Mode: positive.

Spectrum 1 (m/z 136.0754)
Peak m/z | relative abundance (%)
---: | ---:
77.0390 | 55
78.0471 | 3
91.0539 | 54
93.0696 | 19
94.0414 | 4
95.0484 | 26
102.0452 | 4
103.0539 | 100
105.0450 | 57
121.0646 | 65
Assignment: Composition C8H10NO+; not identified further. May be an in-source fragment. Retention time: 0.6 min.

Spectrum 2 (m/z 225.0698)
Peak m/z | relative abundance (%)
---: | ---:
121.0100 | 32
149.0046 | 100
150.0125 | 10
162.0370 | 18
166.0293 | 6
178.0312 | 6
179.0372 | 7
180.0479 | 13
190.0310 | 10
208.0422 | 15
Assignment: Ion formula probably C10H13N2O2S+. Another ion of the same compound would help confirm this. Estimated probability 0.65. Retention time: 1.1 min.
Peak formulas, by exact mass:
208.0422 C10H10NO2S+
190.0310 C10H8NOS+
180.0479 C9H10NOS+
178.0312 C9H8NOS+
162.0370 C9H8NS+
149.0046 C8H5OS+
121.0100 C7H5S+

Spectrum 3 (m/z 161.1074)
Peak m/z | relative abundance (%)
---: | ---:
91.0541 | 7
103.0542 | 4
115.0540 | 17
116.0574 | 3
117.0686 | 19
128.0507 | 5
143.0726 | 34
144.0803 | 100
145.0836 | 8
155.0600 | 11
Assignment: Likely Tryptamine, NCCc1c[nH]c2ccccc12 (C10H12N2, [M+H]+). Estimated probability 0.83. Retention time: 2.1 min.
Peak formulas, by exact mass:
144.0803 C10H10N+
143.0726 C10H9N+•
115.0540 C9H7+
91.0541 C7H7+
Candidates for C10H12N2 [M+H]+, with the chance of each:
Tryptamine, NCCc1c[nH]c2ccccc12 (0.83)
something else (0.17)

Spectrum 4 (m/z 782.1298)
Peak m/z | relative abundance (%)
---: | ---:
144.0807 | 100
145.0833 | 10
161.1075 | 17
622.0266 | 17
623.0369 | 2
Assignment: Low-mass fragments fit 161.1075 C10H13N2+, 144.0807 C10H10N+. Retention time: 2.1 min.

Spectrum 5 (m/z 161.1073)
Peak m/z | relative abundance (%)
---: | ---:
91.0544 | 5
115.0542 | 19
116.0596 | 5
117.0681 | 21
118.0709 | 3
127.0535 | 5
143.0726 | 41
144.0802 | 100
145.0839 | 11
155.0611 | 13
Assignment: Likely Tryptamine, NCCc1c[nH]c2ccccc12 (C10H12N2, [M+H]+). Estimated probability 0.83. Retention time: 2.1 min.
Peak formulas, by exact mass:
144.0802 C10H10N+
143.0726 C10H9N+•
115.0542 C9H7+
91.0544 C7H7+
Candidates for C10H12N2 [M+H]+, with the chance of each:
Tryptamine, NCCc1c[nH]c2ccccc12 (0.83)
something else (0.17)

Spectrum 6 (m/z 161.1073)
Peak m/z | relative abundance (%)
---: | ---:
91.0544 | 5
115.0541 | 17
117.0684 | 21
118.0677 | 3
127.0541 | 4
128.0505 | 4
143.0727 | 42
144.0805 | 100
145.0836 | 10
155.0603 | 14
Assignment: Likely Tryptamine, NCCc1c[nH]c2ccccc12 (C10H12N2, [M+H]+). Estimated probability 0.83. Retention time: 2.2 min.
Peak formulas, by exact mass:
144.0805 C10H10N+
143.0727 C10H9N+•
115.0541 C9H7+
91.0544 C7H7+
Candidates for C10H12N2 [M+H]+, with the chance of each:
Tryptamine, NCCc1c[nH]c2ccccc12 (0.83)
something else (0.17)

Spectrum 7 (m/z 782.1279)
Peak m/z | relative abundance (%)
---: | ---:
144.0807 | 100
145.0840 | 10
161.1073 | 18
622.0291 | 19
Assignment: Low-mass fragments fit 161.1073 C10H13N2+, 144.0807 C10H10N+. Retention time: 2.3 min.

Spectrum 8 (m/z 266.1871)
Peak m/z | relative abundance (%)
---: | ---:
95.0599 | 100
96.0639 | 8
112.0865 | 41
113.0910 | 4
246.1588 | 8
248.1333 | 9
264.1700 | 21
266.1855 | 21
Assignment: C14H24N3O2+; most likely C14H23N3O2 as [M+H]+. No structure assigned. Estimated probability 0.74. Retention time: 3.1 min.
Peak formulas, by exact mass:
266.1855 C14H24N3O2+ precursor
112.0865 C5H10N3+
95.0599 C5H7N2+

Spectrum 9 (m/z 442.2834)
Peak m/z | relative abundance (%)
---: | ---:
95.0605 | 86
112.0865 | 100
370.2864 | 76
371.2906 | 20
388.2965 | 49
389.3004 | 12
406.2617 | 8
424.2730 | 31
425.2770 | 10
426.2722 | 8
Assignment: Precursor loses H2O to 424.2730. Low-mass fragments fit 112.0865 C5H10N3+, 95.0605 C5H7N2+. Candidate ion formulas, none certain: C22H41N3O4P+ (65% of fragment height). Retention time: 4.9 min.

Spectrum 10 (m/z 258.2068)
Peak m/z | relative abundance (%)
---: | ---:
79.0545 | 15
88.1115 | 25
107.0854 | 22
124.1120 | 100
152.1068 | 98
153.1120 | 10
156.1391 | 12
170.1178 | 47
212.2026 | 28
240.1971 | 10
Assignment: Composition C14H28NO3+; not identified further. This scan alone may not settle the call. Estimated probability 0.92. Retention time: 5.3 min.
Peak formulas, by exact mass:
170.1178 C9H16NO2+
124.1120 C8H14N+
107.0854 C8H11+
88.1115 C5H14N+
79.0545 C6H7+

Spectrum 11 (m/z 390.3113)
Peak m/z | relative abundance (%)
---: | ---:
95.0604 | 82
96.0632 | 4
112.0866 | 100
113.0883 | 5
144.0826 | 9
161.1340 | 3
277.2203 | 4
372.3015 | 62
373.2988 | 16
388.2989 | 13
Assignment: C23H40N3O2+; most likely C23H39N3O2 as [M+H]+. No structure assigned. Estimated probability 0.81. Retention time: 5.5 min.
Peak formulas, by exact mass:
372.3015 C23H38N3O+
112.0866 C5H10N3+
95.0604 C5H7N2+

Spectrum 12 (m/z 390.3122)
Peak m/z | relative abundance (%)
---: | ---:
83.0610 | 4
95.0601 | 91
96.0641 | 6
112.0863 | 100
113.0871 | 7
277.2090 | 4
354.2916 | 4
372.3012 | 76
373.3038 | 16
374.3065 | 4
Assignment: C23H40N3O2+; most likely C23H39N3O2 as [M+H]+. No structure assigned. Estimated probability 0.81. Retention time: 5.6 min.
Peak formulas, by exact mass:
372.3012 C23H38N3O+
112.0863 C5H10N3+
95.0601 C5H7N2+
83.0610 C4H7N2+

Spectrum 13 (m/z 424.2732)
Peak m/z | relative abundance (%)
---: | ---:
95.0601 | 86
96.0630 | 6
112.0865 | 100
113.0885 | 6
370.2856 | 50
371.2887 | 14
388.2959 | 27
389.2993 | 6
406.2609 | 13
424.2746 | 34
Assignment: Precursor loses H2O to 406.2609, HCl to 388.2959. Low-mass fragments fit 112.0865 C5H10N3+, 95.0601 C5H7N2+. Candidate ion formulas, none certain: C23H39ClN3O2+ (60% of fragment height). Retention time: 5.6 min.

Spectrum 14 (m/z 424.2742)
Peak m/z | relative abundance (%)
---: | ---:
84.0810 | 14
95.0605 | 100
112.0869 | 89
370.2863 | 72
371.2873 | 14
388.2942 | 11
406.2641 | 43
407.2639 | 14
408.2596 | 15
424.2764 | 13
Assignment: Low-mass fragments fit 112.0869 C5H10N3+, 95.0605 C5H7N2+, 84.0810 C5H10N+. Retention time: 5.7 min.

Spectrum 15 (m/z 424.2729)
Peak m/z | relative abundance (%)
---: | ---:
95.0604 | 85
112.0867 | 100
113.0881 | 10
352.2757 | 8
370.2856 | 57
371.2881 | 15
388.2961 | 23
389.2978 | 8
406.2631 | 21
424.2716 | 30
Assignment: Precursor loses HCl to 388.2961. Low-mass fragments fit 112.0867 C5H10N3+, 95.0604 C5H7N2+. Candidate ion formulas, none certain: C23H39ClN3O2+ (63% of fragment height). Retention time: 5.8 min.

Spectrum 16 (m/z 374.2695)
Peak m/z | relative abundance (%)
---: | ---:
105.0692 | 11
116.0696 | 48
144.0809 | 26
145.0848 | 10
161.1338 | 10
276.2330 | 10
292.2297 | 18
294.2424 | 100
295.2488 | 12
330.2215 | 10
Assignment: Low-mass fragments fit 144.0809 C10H10N+, 105.0692 C8H9+. Retention time: 6.0 min.

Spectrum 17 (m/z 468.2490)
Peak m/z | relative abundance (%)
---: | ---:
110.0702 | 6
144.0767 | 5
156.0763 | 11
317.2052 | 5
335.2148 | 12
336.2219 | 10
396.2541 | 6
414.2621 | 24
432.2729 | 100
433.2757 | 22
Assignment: Ion formula probably C26H34N3O5+. The call may need more than this one scan. Some main peaks are unassigned, so the spectrum may be mixed. Retention time: 6.0 min.

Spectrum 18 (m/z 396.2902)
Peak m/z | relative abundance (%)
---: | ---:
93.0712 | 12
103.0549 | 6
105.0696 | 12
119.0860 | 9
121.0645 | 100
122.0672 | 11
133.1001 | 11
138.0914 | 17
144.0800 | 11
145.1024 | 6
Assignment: Low-mass fragments fit 144.0800 C10H10N+, 138.0914 C8H12NO+, 121.0645 C8H9O+, 119.0860 C9H11+, 105.0696 C8H9+. Retention time: 6.2 min.

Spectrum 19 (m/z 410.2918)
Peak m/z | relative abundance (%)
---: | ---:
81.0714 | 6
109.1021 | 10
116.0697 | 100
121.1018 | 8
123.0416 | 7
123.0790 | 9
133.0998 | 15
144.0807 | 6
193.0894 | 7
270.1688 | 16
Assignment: Low-mass fragments fit 144.0807 C10H10N+. Retention time: 6.4 min.

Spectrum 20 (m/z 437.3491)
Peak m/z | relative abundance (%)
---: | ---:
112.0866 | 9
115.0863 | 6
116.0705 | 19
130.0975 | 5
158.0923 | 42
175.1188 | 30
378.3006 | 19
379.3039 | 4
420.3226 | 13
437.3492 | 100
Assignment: A weak lead: FA 18:2 amide of arginine, C24H44N4O3, [M+H]+. Estimated probability 0.50. Retention time: 6.5 min.
Peak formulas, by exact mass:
437.3492 C24H45N4O3+ precursor
420.3226 C24H42N3O3+
378.3006 C23H40NO3+
175.1188 C6H15N4O2+
158.0923 C6H12N3O2+
130.0975 C5H12N3O+
116.0705 C5H10NO2+
115.0863 C5H11N2O+
112.0866 C5H10N3+

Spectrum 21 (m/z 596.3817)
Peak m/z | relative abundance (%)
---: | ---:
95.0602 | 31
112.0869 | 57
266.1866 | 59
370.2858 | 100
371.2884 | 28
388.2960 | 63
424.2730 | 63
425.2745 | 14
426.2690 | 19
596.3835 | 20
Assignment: Low-mass fragments fit 112.0869 C5H10N3+, 95.0602 C5H7N2+. Retention time: 6.6 min.

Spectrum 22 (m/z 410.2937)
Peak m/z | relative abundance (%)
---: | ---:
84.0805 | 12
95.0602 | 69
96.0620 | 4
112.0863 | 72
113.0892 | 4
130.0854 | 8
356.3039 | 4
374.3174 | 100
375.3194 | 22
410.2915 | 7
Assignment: Low-mass fragments fit 112.0863 C5H10N3+, 95.0602 C5H7N2+, 84.0805 C5H10N+. Retention time: 6.6 min.

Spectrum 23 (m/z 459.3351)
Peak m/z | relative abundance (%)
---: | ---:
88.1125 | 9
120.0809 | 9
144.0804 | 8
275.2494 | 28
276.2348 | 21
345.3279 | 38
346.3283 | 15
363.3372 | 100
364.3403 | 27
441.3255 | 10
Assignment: Low-mass fragments fit 144.0804 C10H10N+, 120.0809 C8H10N+, 88.1125 C5H14N+. Retention time: 6.9 min.

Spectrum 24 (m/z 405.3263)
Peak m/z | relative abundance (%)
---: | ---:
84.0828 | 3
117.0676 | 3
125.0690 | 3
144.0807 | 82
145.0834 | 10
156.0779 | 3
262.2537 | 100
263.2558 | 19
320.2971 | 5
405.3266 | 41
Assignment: Ion formula probably C28H41N2+. Estimated probability 0.62. Retention time: 6.9 min.
Peak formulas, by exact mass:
405.3266 C28H41N2+ precursor
262.2537 C18H32N+
144.0807 C10H10N+

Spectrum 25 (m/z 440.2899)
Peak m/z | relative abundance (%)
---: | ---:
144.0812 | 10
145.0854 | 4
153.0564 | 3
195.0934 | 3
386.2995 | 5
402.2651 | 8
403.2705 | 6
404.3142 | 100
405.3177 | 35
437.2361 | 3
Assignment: C23H44ClNNaO3+; most likely C23H44ClNO3 as [M+Na]+. No structure assigned. Estimated probability 0.76. Retention time: 7.0 min.
Peak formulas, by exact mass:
404.3142 C23H43NNaO3+
Candidates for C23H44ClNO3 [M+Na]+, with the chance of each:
Columbamide H, CCCCCCCCC(Cl)CCCCC=CCCC(=O)N(C)C(CO)COC (0.26)
methyl 3-chloro-2-hydroxyiminodocosanoate, CCCCCCCCCCCCCCCCCCCC(Cl)C(=NO)C(=O)OC (0.04)
something else (0.70)

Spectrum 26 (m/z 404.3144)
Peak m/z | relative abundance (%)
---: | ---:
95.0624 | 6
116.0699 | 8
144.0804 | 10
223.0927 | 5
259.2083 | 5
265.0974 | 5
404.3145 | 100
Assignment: Ion formula probably C23H43NNaO3+. Another ion of the same compound would help confirm this. Retention time: 7.1 min.

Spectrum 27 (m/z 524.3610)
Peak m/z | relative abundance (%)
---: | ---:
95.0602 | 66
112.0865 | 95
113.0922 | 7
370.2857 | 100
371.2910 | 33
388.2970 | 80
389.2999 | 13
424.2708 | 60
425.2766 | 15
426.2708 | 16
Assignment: Low-mass fragments fit 112.0865 C5H10N3+, 95.0602 C5H7N2+. Retention time: 7.1 min.

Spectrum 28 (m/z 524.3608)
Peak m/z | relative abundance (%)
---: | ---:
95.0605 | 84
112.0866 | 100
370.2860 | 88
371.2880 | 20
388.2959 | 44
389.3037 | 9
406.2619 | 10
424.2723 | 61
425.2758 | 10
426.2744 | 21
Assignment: Low-mass fragments fit 112.0866 C5H10N3+, 95.0605 C5H7N2+. Retention time: 7.2 min.

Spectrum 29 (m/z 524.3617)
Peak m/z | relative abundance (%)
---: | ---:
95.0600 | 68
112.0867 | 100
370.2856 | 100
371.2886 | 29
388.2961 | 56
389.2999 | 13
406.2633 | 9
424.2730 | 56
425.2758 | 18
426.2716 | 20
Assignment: Low-mass fragments fit 112.0867 C5H10N3+, 95.0600 C5H7N2+. Retention time: 7.2 min.

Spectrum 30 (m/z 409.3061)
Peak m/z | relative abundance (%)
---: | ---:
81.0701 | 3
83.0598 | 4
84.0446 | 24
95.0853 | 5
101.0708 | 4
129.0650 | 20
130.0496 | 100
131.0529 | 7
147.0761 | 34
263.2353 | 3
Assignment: A weak lead: FA 18:2 amide of glutamine, C23H40N2O4, [M+H]+. Estimated probability 0.54. Retention time: 7.4 min.
Peak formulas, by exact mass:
147.0761 C5H11N2O3+
130.0496 C5H8NO3+
129.0650 C5H9N2O2+
95.0853 C7H11+
84.0446 C4H6NO+

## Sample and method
MS platform: maXis
Study design: Crude synthetic mixtures of N-acyl amides, made with fatty acids of different chain lengths and unsaturation, were analysed by LC-MS/MS. The spectra serve as reference standards for reverse metabolomics searches of public datasets. There is no biological comparison.
Run details: run type: standard; material: synthetic N-acyl amide mixture from C18:2 fatty acid; method: LC-MS/MS positive mode, maXis Q-ToF
Title: Synthetic mixtures of acyl amides
Repository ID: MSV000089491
